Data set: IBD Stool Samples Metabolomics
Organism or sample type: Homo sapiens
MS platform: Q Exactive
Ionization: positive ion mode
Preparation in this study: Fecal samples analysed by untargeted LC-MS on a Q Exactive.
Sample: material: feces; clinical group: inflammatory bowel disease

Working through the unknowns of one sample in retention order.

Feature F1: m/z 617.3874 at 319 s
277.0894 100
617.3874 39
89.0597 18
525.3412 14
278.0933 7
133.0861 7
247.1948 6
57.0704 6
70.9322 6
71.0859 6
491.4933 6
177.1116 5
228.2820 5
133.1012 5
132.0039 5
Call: Fragments with one fitting formula: 133.1012 C10H13+, 133.0861 C6H13O3+, 89.0597 C4H9O2+, 71.0859 C5H11+, 57.0704 C4H9+.

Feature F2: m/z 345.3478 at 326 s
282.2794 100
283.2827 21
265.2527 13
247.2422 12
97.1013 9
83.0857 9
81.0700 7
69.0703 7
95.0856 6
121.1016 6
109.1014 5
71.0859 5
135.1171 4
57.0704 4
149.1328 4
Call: Candidate ion formulas, none certain: C20H45N2O2+ (77% of fragment height). Fragments with one fitting formula: 121.1016 C9H13+, 97.1013 C7H13+, 95.0856 C7H11+, 83.0857 C6H11+, 81.0700 C6H9+, 69.0703 C5H9+.

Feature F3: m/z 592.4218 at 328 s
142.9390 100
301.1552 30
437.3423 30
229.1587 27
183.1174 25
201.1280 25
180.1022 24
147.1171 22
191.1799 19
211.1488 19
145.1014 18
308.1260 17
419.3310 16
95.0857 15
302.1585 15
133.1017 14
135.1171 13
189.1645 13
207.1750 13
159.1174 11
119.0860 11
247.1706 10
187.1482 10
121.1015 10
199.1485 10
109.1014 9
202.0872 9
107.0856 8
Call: Fragments with one fitting formula: 159.1174 C12H15+, 147.1171 C11H15+, 145.1014 C11H13+, 135.1171 C10H15+, 133.1017 C10H13+, 121.1015 C9H13+, 119.0860 C9H11+, 109.1014 C8H13+, 107.0856 C8H11+, 95.0857 C7H11+.

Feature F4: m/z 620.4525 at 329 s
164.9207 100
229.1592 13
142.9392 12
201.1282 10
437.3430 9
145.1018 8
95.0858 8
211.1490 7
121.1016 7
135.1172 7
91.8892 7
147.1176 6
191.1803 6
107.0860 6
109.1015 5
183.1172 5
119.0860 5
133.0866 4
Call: Fragments with one fitting formula: 147.1176 C11H15+, 145.1018 C11H13+, 135.1172 C10H15+, 121.1016 C9H13+, 119.0860 C9H11+, 109.1015 C8H13+, 107.0860 C8H11+, 95.0858 C7H11+.

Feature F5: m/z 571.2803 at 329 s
112.0759 100 C6H10NO+
86.0965 91 C5H12N+
486.1913 91 C29H28NO6+ loss of C5H11N
192.1024 59 C11H14NO2+
201.0550 42 C12H9O3+
373.1075 36 C23H17O5+
310.1444 32 C19H20NO3+
69.0703 31 C5H9+
401.1027 28 C24H17O6+
135.0447 28 C8H7O2+
225.0552 28 C14H9O3+
487.1961 27
166.0866 25 C9H12NO2+
336.1600 24 C21H22NO3+
338.1393 23 C20H20NO4+
251.0711 22 C16H11O3+
84.0810 20 C5H10N+
81.0702 19 C6H9+
95.0857 17 C7H11+
229.0501 13 C13H9O4+
223.0753 13 C15H11O2+
109.1016 13 C8H13+
173.0602 13 C11H9O2+
193.1064 12
140.1077 12 C8H14NO+
175.0391 12 C10H7O3+
374.1126 11
189.1646 11 C14H21+
Call: Tentatively O=C(C=CC1C(C(=O)N2CCCCC2)C(C=Cc2ccc3c(c2)OCO3)C1c1ccc2c(c1)OCO2)N1CCCCC1 or a related isomer (C34H38N2O6, [M+H]+). Class: Benzodioxoles.
Possible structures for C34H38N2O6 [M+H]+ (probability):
  14% O=C(C1C=CC(c2ccc3c(c2)OCO3)C(C=Cc2ccc3c(c2)OCO3)C1C(=O)N1CCCCC1)N1CCCCC1
  5% O=C(C1C=CC(c2ccc3c(c2)OCO3)C(C(=O)N2CCCCC2)C1C=Cc1ccc2c(c1)OCO2)N1CCCCC1
  3% O=C(C=CC1C(C(=O)N2CCCCC2)C(C=Cc2ccc3c(c2)OCO3)C1c1ccc2c(c1)OCO2)N1CCCCC1
  3% O=C(C=CC1C(C(=O)N2CCCCC2)C=CC(c2ccc3c(c2)OCO3)C1c1ccc2c(c1)OCO2)N1CCCCC1
  75% something else

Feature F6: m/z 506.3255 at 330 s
506.3257 100 C30H45NNaO4+ precursor
81.0701 12 C6H9+
95.0856 10 C7H11+
149.0963 7 C10H13O+
150.0589 7
57.0704 6 C4H9+
69.0702 6 C5H9+
109.1015 5 C8H13+
107.0858 5 C8H11+
147.1171 5 C11H15+
93.0699 5 C7H9+
135.1172 5 C10H15+
67.0547 5 C5H7+
145.1017 4 C11H13+
121.1015 4 C9H13+
149.1328 4 C11H17+
105.0703 4 C8H9+
119.0859 3 C9H11+
133.1017 3 C10H13+
131.0858 3 C10H11+
101.0599 3 C5H9O2+
491.0374 3
163.1117 3 C11H15O+
55.0548 3 C4H7+
461.2585 3
254.1063 3
187.1124 3 C13H15O+
143.0861 3 C11H11+
Call: C30H45NNaO4+; most likely C30H45NO4 as [M+Na]+. No structure assigned. This ion alone may not settle the call.

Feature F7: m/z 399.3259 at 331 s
137.0602 100 C8H9O2+
177.0914 34 C11H13O2+
271.1540 26
95.0857 22 C7H11+
57.0705 20 C4H9+
121.0652 17 C8H9O+
81.0700 17 C6H9+
191.1074 16 C12H15O2+
83.0858 16 C6H11+
149.0966 15 C10H13O+
163.0755 14 C10H11O2+
89.0598 13
71.0859 13 C5H11+
165.0912 12 C10H13O2+
101.0599 11 C5H9O2+
69.0703 10 C5H9+
123.1173 10 C9H15+
109.1014 10 C8H13+
129.0550 9
111.0443 9 C6H7O2+
365.2838 9 C26H37O+ loss of CH6O
85.1014 7 C6H13+
135.1173 7 C10H15+
55.0548 7 C4H7+
111.1170 7 C8H15+
147.0656 7
138.0635 7
399.3259 6 C27H43O2+ precursor
Call: C27H43O2+; most likely C27H42O2 as [M+H]+. No structure assigned. Class: Prenol lipids.
Possible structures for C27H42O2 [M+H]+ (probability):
  42% CC(C)=CCCC(C)=CCCC(C)CCCC1(C)CCc2cc(O)cc(C)c2O1
  58% something else

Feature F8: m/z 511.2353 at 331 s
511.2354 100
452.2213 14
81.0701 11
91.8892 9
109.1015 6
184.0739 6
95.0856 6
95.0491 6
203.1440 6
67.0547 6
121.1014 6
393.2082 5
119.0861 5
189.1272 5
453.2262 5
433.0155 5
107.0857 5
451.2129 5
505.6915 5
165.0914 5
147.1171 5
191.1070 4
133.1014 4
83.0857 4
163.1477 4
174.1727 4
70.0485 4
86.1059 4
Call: Fragments with one fitting formula: 147.1171 C11H15+, 133.1014 C10H13+, 121.1014 C9H13+, 119.0861 C9H11+, 109.1015 C8H13+, 107.0857 C8H11+, 95.0856 C7H11+, 95.0491 C6H7O+, 83.0857 C6H11+, 81.0701 C6H9+, 67.0547 C5H7+.
